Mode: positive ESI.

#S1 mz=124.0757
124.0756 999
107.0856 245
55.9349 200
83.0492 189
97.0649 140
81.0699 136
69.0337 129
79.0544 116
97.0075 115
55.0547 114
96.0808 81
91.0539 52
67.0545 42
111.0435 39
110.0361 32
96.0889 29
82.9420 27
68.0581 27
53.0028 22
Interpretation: Ion formula probably C7H10NO+. Estimated probability 0.80. It comes off at 46 s.
Peak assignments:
- 53.0028 = C3HO+ (loss of C4H9N)
- 55.0547 = C4H7+ (loss of C3H3NO)
- 67.0545 = C5H7+ (loss of C2H3NO)
- 69.0337 = C4H5O+ (loss of C3H5N)
- 79.0544 = C6H7+ (loss of CH3NO)
- 81.0699 = C6H9+ (loss of HNCO)
- 83.0492 = C5H7O+ (loss of C2H3N)
- 96.0808 = C6H10N+ (loss of CO)
- 97.0649 = C6H9O+ (loss of HCN)
- 124.0756 = C7H10NO+ precursor

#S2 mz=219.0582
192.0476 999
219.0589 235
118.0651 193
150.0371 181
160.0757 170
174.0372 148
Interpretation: Tentative formulas, best first: C11H11N2OS+ (score 0.90, explains 100%). Top candidate: [M+H]+ of C11H10N2OS. If C11H11N2OS+: fragment formulas: 192.0476 C10H10NOS+, 174.0372 C10H8NS+, 160.0757 C10H10NO+, 150.0371 C8H8NS+, 118.0651 C8H8N+. Losses from the precursor: HCN to 192.0476, CH3NO to 174.0372. It comes off at 129 s.

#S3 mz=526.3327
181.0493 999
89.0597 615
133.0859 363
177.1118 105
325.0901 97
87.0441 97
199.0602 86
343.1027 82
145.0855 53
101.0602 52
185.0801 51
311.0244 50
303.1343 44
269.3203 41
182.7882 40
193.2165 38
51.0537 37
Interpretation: Low-mass fragments fit 145.0855 C7H13O3+, 133.0859 C6H13O3+, 101.0602 C5H9O2+, 89.0597 C4H9O2+, 87.0441 C4H7O2+. It comes off at 209 s.

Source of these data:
Source given for the study: environmental samples
MS platform: Q Exactive
Preparation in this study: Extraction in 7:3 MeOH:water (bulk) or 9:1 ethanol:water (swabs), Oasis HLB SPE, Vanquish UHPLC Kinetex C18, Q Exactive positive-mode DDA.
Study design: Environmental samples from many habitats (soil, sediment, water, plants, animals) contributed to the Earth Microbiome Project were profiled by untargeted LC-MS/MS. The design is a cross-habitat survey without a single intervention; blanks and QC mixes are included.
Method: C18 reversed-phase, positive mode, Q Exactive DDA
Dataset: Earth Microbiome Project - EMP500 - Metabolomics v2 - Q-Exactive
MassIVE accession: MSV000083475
